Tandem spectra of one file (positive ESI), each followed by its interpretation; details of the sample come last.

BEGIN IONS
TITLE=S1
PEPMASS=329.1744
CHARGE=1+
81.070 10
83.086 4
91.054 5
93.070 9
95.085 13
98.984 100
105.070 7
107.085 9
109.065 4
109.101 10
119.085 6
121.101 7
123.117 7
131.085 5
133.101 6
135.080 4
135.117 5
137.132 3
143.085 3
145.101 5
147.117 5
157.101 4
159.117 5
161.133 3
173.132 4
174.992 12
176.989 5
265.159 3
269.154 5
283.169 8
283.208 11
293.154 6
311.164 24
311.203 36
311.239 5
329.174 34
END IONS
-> Ion formula C20H25O4+; adduct and structure open. Possibly formed in the source. Some main peaks are unassigned, so the spectrum may be mixed. Retention time: 561 s.

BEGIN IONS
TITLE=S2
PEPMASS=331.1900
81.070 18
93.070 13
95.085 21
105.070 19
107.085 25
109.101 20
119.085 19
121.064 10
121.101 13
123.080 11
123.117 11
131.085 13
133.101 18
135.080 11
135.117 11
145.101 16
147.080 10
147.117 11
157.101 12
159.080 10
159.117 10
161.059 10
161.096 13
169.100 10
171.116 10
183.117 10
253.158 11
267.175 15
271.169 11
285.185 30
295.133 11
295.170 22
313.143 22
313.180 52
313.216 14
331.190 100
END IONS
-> Ion formula C20H27O4+; adduct and structure open. Retention time: 535 s.
Annotated peaks: 331.190 = C20H27O4+ (precursor) | 295.170 = C20H23O2+ | 271.169 = C18H23O2+ | 267.175 = C19H23O+ | 253.158 = C18H21O+ | 183.117 = C14H15+ | 171.116 = C13H15+ | 169.100 = C13H13+ | 161.096 = C11H13O+ | 161.059 = C10H9O2+ | 159.117 = C12H15+ | 159.080 = C11H11O+ | 157.101 = C12H13+ | 147.117 = C11H15+ | 147.080 = C10H11O+ | 135.117 = C10H15+ | 135.080 = C9H11O+ | 131.085 = C10H11+ | 123.117 = C9H15+ | 123.080 = C8H11O+ | 121.064 = C8H9O+ | 119.085 = C9H11+ | 109.101 = C8H13+ | 107.085 = C8H11+ | 105.070 = C8H9+ | 95.085 = C7H11+ | 93.070 = C7H9+ | 81.070 = C6H9+

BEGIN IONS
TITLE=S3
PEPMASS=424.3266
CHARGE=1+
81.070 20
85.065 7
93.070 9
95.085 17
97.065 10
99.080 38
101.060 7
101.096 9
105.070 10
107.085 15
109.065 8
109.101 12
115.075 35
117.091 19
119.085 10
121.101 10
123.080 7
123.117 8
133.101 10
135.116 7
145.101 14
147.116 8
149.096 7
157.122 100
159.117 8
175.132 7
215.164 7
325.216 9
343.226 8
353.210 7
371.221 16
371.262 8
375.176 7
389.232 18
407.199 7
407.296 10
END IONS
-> Tentatively C=CCOCC(C)OCC(C)OCC(C)OCC(C)OCC(C)OCC(C)O or a related isomer (C21H42O7, [M+NH4]+). Likely class: Organooxygen compounds. Retention time: 553 s.
Annotated peaks: 215.164 = C12H23O3+ | 175.132 = C9H19O3+ | 159.117 = C12H15+ | 157.122 = C9H17O2+ | 149.096 = C10H13O+ | 147.116 = C11H15+ | 135.116 = C10H15+ | 123.117 = C9H15+ | 123.080 = C8H11O+ | 119.085 = C9H11+ | 117.091 = C6H13O2+ | 115.075 = C6H11O2+ | 109.101 = C8H13+ | 109.065 = C7H9O+ | 107.085 = C8H11+ | 105.070 = C8H9+ | 101.096 = C6H13O+ | 101.060 = C5H9O2+ | 99.080 = C6H11O+ | 97.065 = C6H9O+ | 95.085 = C7H11+ | 93.070 = C7H9+ | 85.065 = C5H9O+ | 81.070 = C6H9+
Possible structures for C21H42O7 [M+NH4]+ (probability): 41% C=CCOCC(C)OCC(C)OCC(C)OCC(C)OCC(C)OCC(C)O | 59% none of these

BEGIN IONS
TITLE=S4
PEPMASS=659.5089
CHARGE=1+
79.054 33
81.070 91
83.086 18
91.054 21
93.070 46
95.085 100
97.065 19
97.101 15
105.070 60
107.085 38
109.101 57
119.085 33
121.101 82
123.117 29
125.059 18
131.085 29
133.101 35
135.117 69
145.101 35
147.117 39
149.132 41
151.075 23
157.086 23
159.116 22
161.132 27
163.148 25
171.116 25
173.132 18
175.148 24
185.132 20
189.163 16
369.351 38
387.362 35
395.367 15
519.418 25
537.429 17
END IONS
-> Tentative composition C37H71O9+. This ion alone may not settle the call. Retention time: 561 s.
Annotated peaks: 189.163 = C14H21+ | 185.132 = C14H17+ | 175.148 = C13H19+ | 173.132 = C13H17+ | 171.116 = C13H15+ | 163.148 = C12H19+ | 161.132 = C12H17+ | 159.116 = C12H15+ | 157.086 = C8H13O3+ | 151.075 = C9H11O2+ | 149.132 = C11H17+ | 147.117 = C11H15+ | 135.117 = C10H15+ | 131.085 = C10H11+ | 125.059 = C7H9O2+ | 123.117 = C9H15+ | 119.085 = C9H11+ | 109.101 = C8H13+ | 107.085 = C8H11+ | 105.070 = C8H9+ | 97.101 = C7H13+ | 97.065 = C6H9O+ | 95.085 = C7H11+ | 93.070 = C7H9+ | 91.054 = C7H7+ | 83.086 = C6H11+ | 81.070 = C6H9+ | 79.054 = C6H7+

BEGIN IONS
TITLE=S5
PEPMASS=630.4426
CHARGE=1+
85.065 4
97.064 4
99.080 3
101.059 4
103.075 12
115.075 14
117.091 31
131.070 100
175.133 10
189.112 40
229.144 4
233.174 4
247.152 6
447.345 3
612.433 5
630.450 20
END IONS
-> Tentative composition C30H64NO12+. Retention time: 536 s.
Annotated peaks: 612.433 = C30H62NO11+ | 233.174 = C12H25O4+ | 189.112 = C9H17O4+ | 175.133 = C9H19O3+ | 131.070 = C6H11O3+ | 117.091 = C6H13O2+ | 115.075 = C6H11O2+ | 103.075 = C5H11O2+
Possible structures for C30H60O12 [M+NH4]+ (probability): 11% CC(O)COC(C)COC(C)COC(C)COC(C)COC(C)COC(C)COC(C)COC(C)COC(C)C(=O)O (in silico) | 5% CC(O)COC(C)COC(C)COC(C)COC(C)COC(C)COC(C)COC(C)COC(C)COCCC(=O)O | 84% none of these

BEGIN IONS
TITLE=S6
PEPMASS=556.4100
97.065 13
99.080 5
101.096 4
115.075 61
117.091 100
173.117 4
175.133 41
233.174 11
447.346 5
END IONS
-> Fragments with one fitting formula: 117.091 C6H13O2+, 115.075 C6H11O2+, 99.080 C6H11O+, 97.065 C6H9O+. No formula scored well. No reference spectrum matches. Retention time: 519 s.

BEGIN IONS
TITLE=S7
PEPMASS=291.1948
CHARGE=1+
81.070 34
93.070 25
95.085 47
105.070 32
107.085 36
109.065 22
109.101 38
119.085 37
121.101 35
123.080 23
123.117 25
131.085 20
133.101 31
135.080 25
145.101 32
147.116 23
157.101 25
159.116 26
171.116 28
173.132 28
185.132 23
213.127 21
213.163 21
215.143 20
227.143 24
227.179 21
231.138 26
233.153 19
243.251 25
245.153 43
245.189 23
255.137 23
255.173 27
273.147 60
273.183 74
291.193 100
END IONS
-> Mass differences fit H2O to 273.183, 2 H2O to 255.173, CH2O2 to 245.189, C2H6O to 245.153. Fragments with one fitting formula: 173.132 C13H17+, 171.116 C13H15+, 159.116 C12H15+, 157.101 C12H13+, 147.116 C11H15+, 135.080 C9H11O+, 131.085 C10H11+, 123.117 C9H15+, 123.080 C8H11O+, 119.085 C9H11+, 109.101 C8H13+, 109.065 C7H9O+, 107.085 C8H11+, 105.070 C8H9+, 95.085 C7H11+, 93.070 C7H9+, 81.070 C6H9+. No formula scored well. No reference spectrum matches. Retention time: 536 s.

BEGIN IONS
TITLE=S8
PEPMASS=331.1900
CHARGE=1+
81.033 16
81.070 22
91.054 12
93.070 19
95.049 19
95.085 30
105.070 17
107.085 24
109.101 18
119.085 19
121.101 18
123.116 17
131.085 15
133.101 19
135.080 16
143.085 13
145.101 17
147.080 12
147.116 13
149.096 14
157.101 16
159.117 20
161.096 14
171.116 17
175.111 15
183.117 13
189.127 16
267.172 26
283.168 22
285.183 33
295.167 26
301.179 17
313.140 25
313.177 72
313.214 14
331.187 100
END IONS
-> Mass differences fit CH2O to 301.179. Fragments with one fitting formula: 171.116 C13H15+, 159.117 C12H15+, 157.101 C12H13+, 149.096 C10H13O+, 147.116 C11H15+, 143.085 C11H11+, 135.080 C9H11O+, 131.085 C10H11+, 123.116 C9H15+, 119.085 C9H11+, 109.101 C8H13+, 107.085 C8H11+, 105.070 C8H9+, 95.085 C7H11+, 95.049 C6H7O+, 93.070 C7H9+, 91.054 C7H7+, 81.070 C6H9+, 81.033 C5H5O+. No formula scored well. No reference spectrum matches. Retention time: 526 s.

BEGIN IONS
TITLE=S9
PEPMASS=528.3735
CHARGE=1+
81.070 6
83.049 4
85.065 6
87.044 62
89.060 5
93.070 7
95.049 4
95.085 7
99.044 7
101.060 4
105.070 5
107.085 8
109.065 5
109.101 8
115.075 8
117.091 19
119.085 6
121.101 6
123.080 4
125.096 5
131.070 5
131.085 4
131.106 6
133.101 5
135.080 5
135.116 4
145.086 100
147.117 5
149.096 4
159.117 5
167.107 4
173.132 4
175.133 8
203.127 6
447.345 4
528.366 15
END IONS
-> Likely formula C25H50O10 ([M+NH4]+, ion C25H54NO10+). Retention time: 556 s.
Annotated peaks: 203.127 = C10H19O4+ | 175.133 = C9H19O3+ | 167.107 = C10H15O2+ | 159.117 = C12H15+ | 149.096 = C10H13O+ | 147.117 = C11H15+ | 135.116 = C10H15+ | 135.080 = C9H11O+ | 131.106 = C7H15O2+ | 131.070 = C6H11O3+ | 125.096 = C8H13O+ | 123.080 = C8H11O+ | 119.085 = C9H11+ | 117.091 = C6H13O2+ | 115.075 = C6H11O2+ | 109.101 = C8H13+ | 109.065 = C7H9O+ | 107.085 = C8H11+ | 105.070 = C8H9+ | 99.044 = C5H7O2+ | 95.085 = C7H11+ | 95.049 = C6H7O+ | 93.070 = C7H9+ | 89.060 = C4H9O2+ | 87.044 = C4H7O2+ | 85.065 = C5H9O+ | 83.049 = C5H7O+ | 81.070 = C6H9+

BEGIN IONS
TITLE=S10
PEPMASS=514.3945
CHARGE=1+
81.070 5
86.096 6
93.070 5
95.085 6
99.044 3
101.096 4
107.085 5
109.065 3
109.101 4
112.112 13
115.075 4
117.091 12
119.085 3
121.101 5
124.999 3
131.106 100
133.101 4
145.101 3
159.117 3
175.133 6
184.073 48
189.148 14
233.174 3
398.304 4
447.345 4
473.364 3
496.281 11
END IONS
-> Fragments with one fitting formula: 131.106 C7H15O2+, 117.091 C6H13O2+, 112.112 C7H14N+, 95.085 C7H11+, 93.070 C7H9+, 86.096 C5H12N+, 81.070 C6H9+. No formula scored well. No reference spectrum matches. Retention time: 556 s.

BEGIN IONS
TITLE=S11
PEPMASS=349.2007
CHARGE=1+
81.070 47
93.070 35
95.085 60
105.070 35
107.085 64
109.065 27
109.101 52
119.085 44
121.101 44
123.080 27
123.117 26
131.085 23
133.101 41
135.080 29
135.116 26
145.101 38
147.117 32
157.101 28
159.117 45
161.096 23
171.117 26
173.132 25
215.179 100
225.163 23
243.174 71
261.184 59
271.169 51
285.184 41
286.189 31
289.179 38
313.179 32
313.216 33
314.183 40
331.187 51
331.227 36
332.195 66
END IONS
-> Mass differences fit 2 H2O to 313.179, C2H4O2 to 289.179, CH2O2 + H2O to 285.184. Fragments with one fitting formula: 173.132 C13H17+, 171.117 C13H15+, 159.117 C12H15+, 157.101 C12H13+, 147.117 C11H15+, 135.116 C10H15+, 135.080 C9H11O+, 131.085 C10H11+, 123.117 C9H15+, 123.080 C8H11O+, 119.085 C9H11+, 109.101 C8H13+, 109.065 C7H9O+, 107.085 C8H11+, 105.070 C8H9+, 95.085 C7H11+, 93.070 C7H9+, 81.070 C6H9+. No formula scored well. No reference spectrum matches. Retention time: 552 s.

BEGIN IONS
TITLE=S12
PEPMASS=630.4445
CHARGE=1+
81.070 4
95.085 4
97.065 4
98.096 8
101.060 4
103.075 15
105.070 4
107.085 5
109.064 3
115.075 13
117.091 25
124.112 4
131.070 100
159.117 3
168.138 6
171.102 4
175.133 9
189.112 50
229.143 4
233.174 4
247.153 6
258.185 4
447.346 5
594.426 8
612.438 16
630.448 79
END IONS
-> Fragments with one fitting formula: 168.138 C10H18NO+, 131.070 C6H11O3+, 117.091 C6H13O2+, 115.075 C6H11O2+, 107.085 C8H11+, 103.075 C5H11O2+, 98.096 C6H12N+. Formula candidates: C32H66NNaO7P+, score 0.18. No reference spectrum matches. Retention time: 535 s.

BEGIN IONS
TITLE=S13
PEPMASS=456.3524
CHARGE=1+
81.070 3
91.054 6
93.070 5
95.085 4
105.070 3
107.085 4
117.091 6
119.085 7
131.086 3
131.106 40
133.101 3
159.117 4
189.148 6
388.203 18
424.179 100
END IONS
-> Likely formula C22H46O8 ([M+NH4]+, ion C22H50NO8+). Some main peaks are unassigned, so the spectrum may be mixed. Retention time: 512 s.

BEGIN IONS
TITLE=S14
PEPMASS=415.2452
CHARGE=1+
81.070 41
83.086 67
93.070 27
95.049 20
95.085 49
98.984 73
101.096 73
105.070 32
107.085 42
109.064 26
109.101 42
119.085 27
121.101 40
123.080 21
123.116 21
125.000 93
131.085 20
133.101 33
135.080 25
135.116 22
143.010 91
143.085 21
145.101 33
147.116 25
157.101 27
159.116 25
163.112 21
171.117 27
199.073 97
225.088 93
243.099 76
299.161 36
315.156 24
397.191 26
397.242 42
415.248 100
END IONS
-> Likely bis(2-butoxyethyl) 2-(3-hydroxybutoxy)ethyl phosphate, CCCCOCCOP(=O)(OCCOCCCC)OCCOCCC(C)O or a close isomer (C18H39O8P, [M+H]+). Likely class: Organic phosphoric acids and derivatives. Retention time: 529 s.
Annotated peaks: 415.248 = C18H40O8P+ (precursor) | 315.156 = C12H28O7P+ | 299.161 = C12H28O6P+ | 243.099 = C8H20O6P+ | 225.088 = C8H18O5P+ | 199.073 = C6H16O5P+ | 171.117 = C13H15+ | 163.112 = C11H15O+ | 159.116 = C12H15+ | 157.101 = C12H13+ | 147.116 = C11H15+ | 143.085 = C11H11+ | 143.010 = C2H8O5P+ | 135.116 = C10H15+ | 135.080 = C9H11O+ | 131.085 = C10H11+ | 125.000 = C2H6O4P+ | 123.116 = C9H15+ | 123.080 = C8H11O+ | 119.085 = C9H11+ | 109.101 = C8H13+ | 109.064 = C7H9O+ | 107.085 = C8H11+ | 105.070 = C8H9+ | 101.096 = C6H13O+ | 98.984 = H4O4P+ | 95.085 = C7H11+ | 95.049 = C6H7O+ | 93.070 = C7H9+ | 83.086 = C6H11+ | 81.070 = C6H9+

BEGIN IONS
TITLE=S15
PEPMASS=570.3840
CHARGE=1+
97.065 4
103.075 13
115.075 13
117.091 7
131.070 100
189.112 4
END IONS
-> Formula candidates: C27H56NO11+, score 0.76. If right, neutral C27H52O11, [M+NH4]+. Under C27H56NO11+: main product ions: 189.112 C9H17O4+, 131.070 C6H11O3+, 117.091 C6H13O2+, 115.075 C6H11O2+, 103.075 C5H11O2+. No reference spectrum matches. Retention time: 527 s.
